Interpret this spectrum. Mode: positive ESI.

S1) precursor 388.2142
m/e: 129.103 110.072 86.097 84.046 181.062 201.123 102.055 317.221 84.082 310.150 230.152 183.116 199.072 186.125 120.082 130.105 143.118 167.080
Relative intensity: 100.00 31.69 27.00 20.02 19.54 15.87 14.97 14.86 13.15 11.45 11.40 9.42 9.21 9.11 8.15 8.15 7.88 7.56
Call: Small ions: 129.103 C6H13N2O+, 120.082 C8H10N+, 102.055 C4H8NO2+, 86.097 C5H12N+. Possible markers: 86.097 (leucine or isoleucine immonium). RT = 219 s

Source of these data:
Source: Kyphosus sandwicensis
MS platform: maXis
Preparation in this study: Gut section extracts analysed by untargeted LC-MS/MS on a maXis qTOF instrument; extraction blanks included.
Treatment: mixed Sargassum and Gracilaria diet
Setting: farmed
Material: stomach
Project: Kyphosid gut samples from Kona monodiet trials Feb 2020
Keywords: fish, seaweed, digestion, metabolomics
Accession: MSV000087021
